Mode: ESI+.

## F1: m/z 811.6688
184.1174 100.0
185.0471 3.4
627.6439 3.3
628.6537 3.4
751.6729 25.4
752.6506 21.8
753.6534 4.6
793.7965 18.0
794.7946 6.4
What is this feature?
Ion formula probably C47H92N2O6P+. A better scan would help confirm this. Some main peaks are unassigned, so the spectrum may be mixed. Observed at 1326 s.

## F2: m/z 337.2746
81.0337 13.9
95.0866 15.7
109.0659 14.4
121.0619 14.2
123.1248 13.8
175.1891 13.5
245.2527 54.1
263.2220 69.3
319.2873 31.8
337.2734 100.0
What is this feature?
Ion formula probably C21H37O3+. Some main peaks are unassigned, so the spectrum may be mixed. Observed at 1350 s.

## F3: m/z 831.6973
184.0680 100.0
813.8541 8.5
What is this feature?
Ion formula probably C47H96N2O7P+. A better scan would help confirm this. Observed at 1351 s.

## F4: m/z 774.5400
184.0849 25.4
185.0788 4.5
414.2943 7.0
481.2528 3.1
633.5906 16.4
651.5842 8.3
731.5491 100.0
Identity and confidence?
Ion formula probably C45H77NO7P+. A better scan would help confirm this. Some main peaks are unassigned, so the spectrum may be mixed. Observed at 1312 s.

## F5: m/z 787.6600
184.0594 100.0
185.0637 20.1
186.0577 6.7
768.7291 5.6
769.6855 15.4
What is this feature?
Ion formula probably C45H90N2O6P+. The selected precursor is its M+2 isotope peak. Observed at 1318 s.

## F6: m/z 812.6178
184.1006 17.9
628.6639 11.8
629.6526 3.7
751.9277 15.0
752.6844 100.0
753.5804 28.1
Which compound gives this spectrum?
Ion formula probably C46H87NO8P+. A better scan would help confirm this. Some main peaks are unassigned, so the spectrum may be mixed. Observed at 1316 s.

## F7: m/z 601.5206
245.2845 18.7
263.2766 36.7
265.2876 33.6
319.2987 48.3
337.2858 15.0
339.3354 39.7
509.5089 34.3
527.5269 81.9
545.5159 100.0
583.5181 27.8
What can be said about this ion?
Ion formula probably C39H69O4+. A better scan would help confirm this. Observed at 1348 s.

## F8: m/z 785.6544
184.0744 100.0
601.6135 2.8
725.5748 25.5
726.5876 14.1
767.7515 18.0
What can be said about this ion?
Likely the lipid SM 40:2;O2 (C45H89N2O6P, [M+H]+). Observed at 1315 s.
Assigned peaks: 184.0744: C5H15NO4P+; 725.5748: C42H80NO6P+•

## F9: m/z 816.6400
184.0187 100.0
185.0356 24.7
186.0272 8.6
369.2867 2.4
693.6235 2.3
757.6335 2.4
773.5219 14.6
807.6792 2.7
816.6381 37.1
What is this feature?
Ion formula probably C46H89NO8P+. The selected precursor is its M+2 isotope peak. Observed at 1342 s.

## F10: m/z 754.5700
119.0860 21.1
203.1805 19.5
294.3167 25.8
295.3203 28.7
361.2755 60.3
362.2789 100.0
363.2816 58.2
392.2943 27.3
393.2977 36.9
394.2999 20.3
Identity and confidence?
Low-mass fragments fit 119.0860 C9H11+. Formula: undetermined. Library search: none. Observed at 1311 s.

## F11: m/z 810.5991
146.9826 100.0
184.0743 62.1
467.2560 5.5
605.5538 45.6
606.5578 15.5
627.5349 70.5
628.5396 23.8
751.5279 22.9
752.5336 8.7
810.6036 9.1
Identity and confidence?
Composition C44H86NNaO8P+; not identified further. A better scan would help confirm this. Observed at 1318 s.
Assigned peaks: 146.9826: C2H5NaO4P+; 467.2560: C23H41NaO6P+; 605.5538: C39H73O4+; 751.5279: C41H77NaO8P+ (loss of C3H9N); 810.6036: C44H86NNaO8P+ (precursor)

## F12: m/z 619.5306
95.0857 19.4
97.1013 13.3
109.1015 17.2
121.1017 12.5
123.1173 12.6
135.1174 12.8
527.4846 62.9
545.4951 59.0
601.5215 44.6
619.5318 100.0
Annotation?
Likely formula C39H70O5 ([M+H]+, ion C39H71O5+). Observed at 1352 s.
Assigned peaks: 95.0857: C7H11+; 97.1013: C7H13+; 109.1015: C8H13+; 121.1017: C9H13+; 123.1173: C9H15+; 135.1174: C10H15+; 527.4846: C36H63O2+ (loss of C3H8O3); 545.4951: C36H65O3+ (loss of C3H6O2); 601.5215: C39H69O4+ (loss of H2O); 619.5318: C39H71O5+ (precursor)

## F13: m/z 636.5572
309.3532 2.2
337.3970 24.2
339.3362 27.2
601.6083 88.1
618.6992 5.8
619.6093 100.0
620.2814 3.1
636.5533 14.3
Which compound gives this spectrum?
Likely inorganic or metal-containing ion. Observed at 1357 s.

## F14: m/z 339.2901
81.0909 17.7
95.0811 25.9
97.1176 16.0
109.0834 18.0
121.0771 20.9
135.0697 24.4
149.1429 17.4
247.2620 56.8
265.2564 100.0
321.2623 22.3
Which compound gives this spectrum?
Ion formula probably C21H39O3+. A better scan would help confirm this. Observed at 1352 s.

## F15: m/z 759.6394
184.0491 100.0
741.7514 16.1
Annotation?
Ion formula probably C43H88N2O6P+. Observed at 1335 s.

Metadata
Acquired on: LTQ Velos ETD
Preparation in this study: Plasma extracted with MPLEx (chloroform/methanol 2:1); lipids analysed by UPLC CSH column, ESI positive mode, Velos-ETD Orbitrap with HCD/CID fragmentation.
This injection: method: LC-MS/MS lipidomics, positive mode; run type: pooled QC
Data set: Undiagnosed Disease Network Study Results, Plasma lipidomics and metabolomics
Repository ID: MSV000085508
